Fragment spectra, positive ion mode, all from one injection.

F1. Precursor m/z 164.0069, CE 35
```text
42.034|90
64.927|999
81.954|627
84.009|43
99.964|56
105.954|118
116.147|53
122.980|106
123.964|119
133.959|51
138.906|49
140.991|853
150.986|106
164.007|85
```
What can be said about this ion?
Reads as inorganic or metal-containing ion. The spectrum may be mixed. tR 449 s.

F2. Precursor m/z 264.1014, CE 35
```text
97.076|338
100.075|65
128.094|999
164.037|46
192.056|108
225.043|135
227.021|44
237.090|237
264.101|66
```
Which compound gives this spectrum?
Losses from the precursor: HCN to 237.090. Candidate ion formulas, none certain: C9H18N3O4S+, score 0.73. If C9H18N3O4S+: peaks explained: 237.090 C8H17N2O4S+, 164.037 C5H10NO3S+, 100.075 C5H10NO+, 97.076 C5H9N2+. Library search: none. tR 370 s.

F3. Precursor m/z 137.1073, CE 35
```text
42.034|46 <C2H4N+ (C6H9N lost)>
43.018|111
44.049|58 <C2H6N+ (C6H7N lost)>
67.054|62 <C5H7+ (C3H6N2 lost)>
81.070|55 <C6H9+ (C2H4N2 lost)>
91.054|45 <C7H7+ (CH6N2 lost)>
92.057|63
93.061|126
94.065|999 <C6H8N+ (C2H5N lost)>
95.049|41
95.085|47 <C7H11+ (CH2N2 lost)>
96.044|50
110.035|67
110.060|41
120.080|211 <C8H10N+ (NH3 lost)>
122.084|48
137.107|407 <precursor>
```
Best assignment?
C8H13N2+; most likely C8H12N2 as [M+H]+. No structure assigned. tR 419 s.

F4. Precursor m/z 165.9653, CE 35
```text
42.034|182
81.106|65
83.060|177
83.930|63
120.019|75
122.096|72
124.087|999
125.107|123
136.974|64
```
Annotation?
Formula: undetermined. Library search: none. tR 450 s.

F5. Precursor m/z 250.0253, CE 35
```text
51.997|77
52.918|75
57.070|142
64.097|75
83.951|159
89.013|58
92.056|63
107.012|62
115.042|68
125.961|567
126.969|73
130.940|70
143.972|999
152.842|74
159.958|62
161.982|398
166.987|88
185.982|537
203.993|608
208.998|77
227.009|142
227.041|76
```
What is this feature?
Reads as inorganic or metal-containing ion. tR 270 s.

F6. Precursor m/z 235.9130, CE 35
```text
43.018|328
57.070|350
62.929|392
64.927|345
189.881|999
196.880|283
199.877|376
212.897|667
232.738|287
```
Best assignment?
Reads as inorganic or metal-containing ion. tR 261 s.

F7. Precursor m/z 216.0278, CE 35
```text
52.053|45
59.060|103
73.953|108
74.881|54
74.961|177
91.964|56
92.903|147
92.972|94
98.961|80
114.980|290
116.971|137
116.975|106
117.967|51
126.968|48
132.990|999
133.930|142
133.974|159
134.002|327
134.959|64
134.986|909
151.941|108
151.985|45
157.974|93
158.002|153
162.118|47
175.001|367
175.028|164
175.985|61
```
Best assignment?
Reads as inorganic or metal-containing ion. tR 455 s.

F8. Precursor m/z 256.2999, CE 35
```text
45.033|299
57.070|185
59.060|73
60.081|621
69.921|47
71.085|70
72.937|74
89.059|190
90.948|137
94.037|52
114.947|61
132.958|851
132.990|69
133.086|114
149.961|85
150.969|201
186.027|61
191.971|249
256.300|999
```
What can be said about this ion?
Composition C17H38N+; not identified further. Some main peaks are unassigned, so the spectrum may be mixed. tR 452 s.

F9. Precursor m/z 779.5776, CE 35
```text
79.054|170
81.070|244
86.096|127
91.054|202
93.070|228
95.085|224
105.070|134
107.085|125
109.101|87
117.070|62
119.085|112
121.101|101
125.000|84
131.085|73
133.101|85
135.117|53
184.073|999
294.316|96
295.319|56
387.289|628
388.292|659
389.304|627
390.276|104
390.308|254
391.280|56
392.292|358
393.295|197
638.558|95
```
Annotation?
Composition C45H81NO7P+; not identified further. What was isolated is the M+1 isotope of that ion. tR 315 s.

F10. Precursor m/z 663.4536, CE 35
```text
251.046|47 <C12H12O4P+>
327.078|545 <C18H16O4P+>
383.140|729 <C22H24O4P+>
384.143|45
439.203|806 <C26H32O4P+>
440.206|48
495.265|999 <C30H40O4P+>
496.269|63
551.327|411 <C34H48O4P+>
607.390|355 <C38H56O4P+ (C4H8 lost)>
663.453|236 <precursor>
```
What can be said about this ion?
Likely Tris(2,4-di-tert-butylphenyl)phosphate, CC(C)(C)c1ccc(OP(=O)(Oc2ccc(C(C)(C)C)cc2C(C)(C)C)Oc2ccc(C(C)(C)C)cc2C(C)(C)C)c(C(C)(C)C)c1 or a close isomer (C42H63O4P, [M+H]+). Class: Organic phosphoric acids and derivatives. tR 461 s.
Chance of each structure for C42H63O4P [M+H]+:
- Tris(2,4-di-tert-butylphenyl)phosphate, CC(C)(C)c1ccc(OP(=O)(Oc2ccc(C(C)(C)C)cc2C(C)(C)C)Oc2ccc(C(C)(C)C)cc2C(C)(C)C)c(C(C)(C)C)c1 30%
- tris(3,5-ditert-butylphenyl) phosphate, CC(C)(C)c1cc(OP(=O)(Oc2cc(C(C)(C)C)cc(C(C)(C)C)c2)Oc2cc(C(C)(C)C)cc(C(C)(C)C)c2)cc(C(C)(C)C)c1 5%
- tris[2-(2,4,4-trimethylpentan-2-yl)phenyl] phosphate, CC(C)(C)CC(C)(C)c1ccccc1OP(=O)(Oc1ccccc1C(C)(C)CC(C)(C)C)Oc1ccccc1C(C)(C)CC(C)(C)C 5%
- other 60%

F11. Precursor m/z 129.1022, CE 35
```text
41.038|65 <C3H5+ (C3H8N2O lost)>
42.034|183 <C2H4N+ (C4H9NO lost)>
43.018|42 <C2H3O+ (C4H10N2 lost)>
43.054|27 <C3H7+ (C3H6N2O lost)>
44.013|54 <CH2NO+ (C5H11N lost)>
44.049|356 <C2H6N+ (C4H7NO lost)>
45.045|26
55.054|45 <C4H7+ (C2H6N2O lost)>
56.049|35 <C3H6N+ (C3H7NO lost)>
57.070|28 <C4H9+ (C2H4N2O lost)>
59.060|206 <C2H7N2+ (C4H6O lost)>
67.054|88 <C5H7+ (CH6N2O lost)>
68.049|213 <C4H6N+ (C2H7NO lost)>
69.070|67 <C5H9+ (CH4N2O lost)>
70.065|131 <C4H8N+ (C2H5NO lost)>
71.049|65 <C4H7O+ (C2H6N2 lost)>
72.081|112 <C4H10N+ (C2H3NO lost)>
82.052|36
83.060|28 <C4H7N2+ (C2H6O lost)>
84.080|82 <C5H10N+ (CH3NO lost)>
85.076|41 <C4H9N2+ (C2H4O lost)>
88.050|231
94.065|98 <C6H8N+ (H2O + NH3 lost)>
96.068|32
111.055|23
111.091|270 <C6H11N2+ (H2O lost)>
112.075|139 <C6H10NO+ (NH3 lost)>
129.102|999 <precursor>
```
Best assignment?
C6H13N2O+; most likely C6H12N2O as [M+H]+. No structure assigned. tR 422 s.

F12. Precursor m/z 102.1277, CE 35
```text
43.018|19
44.049|31 <C2H6N+ (C4H10 lost)>
46.065|74 <C2H8N+ (C4H8 lost)>
58.065|328 <C3H8N+ (C3H8 lost)>
61.028|25
72.081|61 <C4H10N+ (C2H6 lost)>
74.096|234 <C4H12N+ (C2H4 lost)>
102.127|999 <precursor>
```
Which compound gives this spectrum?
Tentatively Triethylamine, CCN(CC)CC (C6H15N, [M+H]+). tR 280 s.
Chance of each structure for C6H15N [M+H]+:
- Triethylamine, CCN(CC)CC 63%
- other 37%

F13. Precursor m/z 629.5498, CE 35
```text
67.054|411 <C5H7+>
69.070|153 <C5H9+>
71.085|267 <C5H11+>
73.047|86
79.054|269 <C6H7+>
81.070|484 <C6H9+>
83.085|175 <C6H11+>
85.101|192 <C6H13+>
91.054|176 <C7H7+>
93.070|376 <C7H9+>
95.085|571 <C7H11+>
97.101|158 <C7H13+>
105.070|149 <C8H9+>
107.085|201 <C8H11+>
109.101|249 <C8H13+>
119.085|98 <C9H11+>
121.101|196 <C9H13+>
131.085|90 <C10H11+>
133.101|92 <C10H13+>
135.116|98 <C10H15+>
163.148|73 <C12H19+>
299.061|79
341.304|254 <C21H41O3+>
345.279|87 <C23H37O2+>
355.069|75
356.070|81
372.101|64
629.549|999 <precursor>
```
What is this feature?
Ion formula probably C41H73O4+. tR 237 s.

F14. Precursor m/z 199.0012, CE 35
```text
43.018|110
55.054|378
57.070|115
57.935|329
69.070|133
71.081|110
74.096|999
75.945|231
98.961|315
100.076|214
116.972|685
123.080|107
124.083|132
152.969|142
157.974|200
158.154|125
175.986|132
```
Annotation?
Reads as nickel adduct ion (NiC6H9N2O2+). tR 385 s.

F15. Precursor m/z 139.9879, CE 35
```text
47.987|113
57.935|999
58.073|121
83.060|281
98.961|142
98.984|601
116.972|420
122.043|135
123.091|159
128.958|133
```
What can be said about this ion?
Reads as inorganic or metal-containing ion. This scan alone may not settle the call. The spectrum may be mixed. tR 459 s.

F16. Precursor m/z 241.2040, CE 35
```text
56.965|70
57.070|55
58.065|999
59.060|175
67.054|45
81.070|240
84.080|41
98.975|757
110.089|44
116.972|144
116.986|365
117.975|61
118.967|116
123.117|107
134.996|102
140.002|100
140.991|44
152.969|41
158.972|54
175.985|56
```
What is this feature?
Fragments with one fitting formula: 59.060 C2H7N2+, 58.065 C3H8N+. Formula: undetermined. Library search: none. tR 466 s.

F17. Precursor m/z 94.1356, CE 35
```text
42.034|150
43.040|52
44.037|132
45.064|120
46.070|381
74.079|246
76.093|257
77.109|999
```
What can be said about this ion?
Losses from the precursor: NH3 to 77.109. Formula: undetermined. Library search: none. tR 485 s.

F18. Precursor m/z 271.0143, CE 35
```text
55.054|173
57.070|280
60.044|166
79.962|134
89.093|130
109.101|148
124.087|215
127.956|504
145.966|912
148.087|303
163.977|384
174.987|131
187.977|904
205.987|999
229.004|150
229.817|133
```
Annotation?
Reads as inorganic or metal-containing ion. tR 280 s.

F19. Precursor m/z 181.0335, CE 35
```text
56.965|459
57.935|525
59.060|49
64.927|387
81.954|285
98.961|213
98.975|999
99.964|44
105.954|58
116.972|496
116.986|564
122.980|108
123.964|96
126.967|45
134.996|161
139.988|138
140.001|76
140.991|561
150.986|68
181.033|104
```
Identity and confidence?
Reads as inorganic or metal-containing ion. The spectrum may be mixed. tR 445 s.

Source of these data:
Source: Homo sapiens
Instrument: Thermo Orbitrap Fusion Lumos Tribrid
Study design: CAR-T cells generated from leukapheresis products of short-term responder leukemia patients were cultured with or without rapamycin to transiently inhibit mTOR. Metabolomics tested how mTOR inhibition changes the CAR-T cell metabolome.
This injection: health: leukemia, short-term responder to CD19 CAR T therapy; method: HILIC positive mode; material: CAR-T cells; treatment: untreated control
Study: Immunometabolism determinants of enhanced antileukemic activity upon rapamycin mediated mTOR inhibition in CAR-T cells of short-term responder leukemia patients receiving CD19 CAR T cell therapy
